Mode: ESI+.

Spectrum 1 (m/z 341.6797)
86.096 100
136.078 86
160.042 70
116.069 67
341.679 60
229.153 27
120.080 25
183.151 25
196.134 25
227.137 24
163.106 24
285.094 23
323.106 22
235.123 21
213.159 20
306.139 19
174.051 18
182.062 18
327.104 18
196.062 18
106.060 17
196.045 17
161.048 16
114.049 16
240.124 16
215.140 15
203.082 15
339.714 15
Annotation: Fragments with one fitting formula: 116.069 C5H10NO2+, 86.096 C5H12N+. No confident formula. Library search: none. Eluted at 3.1 min.

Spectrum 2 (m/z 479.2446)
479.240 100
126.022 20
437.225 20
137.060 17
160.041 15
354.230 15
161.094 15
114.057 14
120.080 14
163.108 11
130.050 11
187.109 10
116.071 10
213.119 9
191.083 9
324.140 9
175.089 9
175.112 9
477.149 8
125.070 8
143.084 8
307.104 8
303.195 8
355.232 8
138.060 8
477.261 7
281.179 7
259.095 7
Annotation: Fragments with one fitting formula: 116.071 C5H10NO2+. No confident formula. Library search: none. Eluted at 3.1 min.

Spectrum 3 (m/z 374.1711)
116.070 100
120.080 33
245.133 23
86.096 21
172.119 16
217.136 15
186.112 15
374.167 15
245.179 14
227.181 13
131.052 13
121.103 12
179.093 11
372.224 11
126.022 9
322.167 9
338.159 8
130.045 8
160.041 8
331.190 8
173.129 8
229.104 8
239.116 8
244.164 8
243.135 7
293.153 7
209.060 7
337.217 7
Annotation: Ion C19H24N3O5+, likely [M+H]+ of C19H23N3O5; structure open. A better scan would help confirm this. Eluted at 3.1 min.
Peak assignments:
374.167 C19H24N3O5+ (precursor)
239.116 C15H15N2O+ loss of C4H9NO4
227.181 C17H23+ loss of C2HN3O5
217.136 C13H17N2O+ loss of C6H7NO4
209.060 C14H9O2+ loss of C5H15N3O3
186.112 C9H16NO3+ loss of C10H8N2O2
179.093 C7H15O5+ loss of C12H9N3
173.129 C8H17N2O2+
120.080 C8H10N+
116.070 C5H10NO2+
86.096 C5H12N+
Ranked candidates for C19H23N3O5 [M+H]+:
O=C1CCC(C(=O)NC(Cc2ccccc2)C(=O)N2CCCC2C(=O)O)N1: 14%
C=C(NC(C)=O)C(=O)NC(Cc1ccccc1)C(=O)N1CCCC1C(=O)O (in silico): 3%
O=C(NC(Cc1ccc(O)cc1)C(=O)N1CCCC1C(=O)O)C1C=CCN1 (in silico): 3%
not listed: 80%

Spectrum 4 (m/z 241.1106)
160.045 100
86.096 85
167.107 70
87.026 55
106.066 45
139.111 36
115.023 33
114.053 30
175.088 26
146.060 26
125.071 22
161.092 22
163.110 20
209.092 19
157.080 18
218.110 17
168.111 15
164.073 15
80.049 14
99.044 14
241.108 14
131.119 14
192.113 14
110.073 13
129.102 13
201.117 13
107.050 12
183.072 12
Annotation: Fragments with one fitting formula: 106.066 C7H8N+, 86.096 C5H12N+. No confident formula. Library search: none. Eluted at 3.1 min.

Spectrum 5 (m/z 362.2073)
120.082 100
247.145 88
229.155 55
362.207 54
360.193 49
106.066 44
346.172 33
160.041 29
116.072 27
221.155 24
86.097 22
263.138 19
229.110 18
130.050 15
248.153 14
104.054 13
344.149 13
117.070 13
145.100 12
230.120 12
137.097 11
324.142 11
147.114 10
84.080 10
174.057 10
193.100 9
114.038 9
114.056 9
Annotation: Best ion formula, uncertain: C19H28N3O4+. Eluted at 3.1 min.
Peak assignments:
362.207 C19H28N3O4+ (precursor)
263.138 C14H19N2O3+ loss of C5H9NO
247.145 C14H19N2O2+ loss of C5H9NO2
229.155 C11H21N2O3+ loss of C8H7NO
221.155 C14H21O2+ loss of C5H7N3O2
193.100 C15H13+ loss of C4H15N3O4
160.041 C9H6NO2+
147.114 C6H15N2O2+
145.100 C11H13+
137.097 C9H13O+
130.050 C5H8NO3+
120.082 C8H10N+
117.070 C9H9+
116.072 C5H10NO2+
114.056 C5H8NO2+
106.066 C7H8N+
86.097 C5H12N+
84.080 C5H10N+

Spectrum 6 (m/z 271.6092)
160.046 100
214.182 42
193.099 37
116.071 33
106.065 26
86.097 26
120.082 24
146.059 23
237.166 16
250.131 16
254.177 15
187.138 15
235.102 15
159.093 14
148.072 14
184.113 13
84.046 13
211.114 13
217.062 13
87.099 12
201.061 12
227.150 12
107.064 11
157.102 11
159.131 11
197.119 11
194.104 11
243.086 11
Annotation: No confident formula. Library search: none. Eluted at 3.1 min.

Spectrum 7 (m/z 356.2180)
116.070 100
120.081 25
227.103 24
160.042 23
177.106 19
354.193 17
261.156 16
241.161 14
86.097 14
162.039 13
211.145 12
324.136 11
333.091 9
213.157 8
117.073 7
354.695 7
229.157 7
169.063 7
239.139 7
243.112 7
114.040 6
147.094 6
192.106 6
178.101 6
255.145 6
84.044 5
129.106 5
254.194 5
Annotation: Best ion formula, uncertain: C17H30N3O5+. A better scan would help confirm this. Eluted at 3.1 min.
Peak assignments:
243.112 C14H15N2O2+ loss of C3H15NO3
239.139 C12H19N2O3+ loss of C5H11NO2
229.157 C16H21O+ loss of CH9N3O4
227.103 C10H15N2O4+ loss of C7H15NO
211.145 C11H19N2O2+ loss of C6H11NO3
162.039 C5H8NO5+ loss of C12H22N2
120.081 C8H10N+
116.070 C5H10NO2+
86.097 C5H12N+
84.044 C4H6NO+

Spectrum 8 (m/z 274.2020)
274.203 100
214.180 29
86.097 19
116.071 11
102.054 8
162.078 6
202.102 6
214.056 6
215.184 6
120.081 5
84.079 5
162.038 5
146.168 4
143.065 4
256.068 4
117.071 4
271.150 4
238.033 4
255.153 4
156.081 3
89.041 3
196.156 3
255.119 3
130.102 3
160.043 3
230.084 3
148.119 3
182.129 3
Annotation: Best ion formula, uncertain: C14H28NO4+. Eluted at 3.1 min.

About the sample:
Organism: Mus musculus
MS platform: maXis
Preparation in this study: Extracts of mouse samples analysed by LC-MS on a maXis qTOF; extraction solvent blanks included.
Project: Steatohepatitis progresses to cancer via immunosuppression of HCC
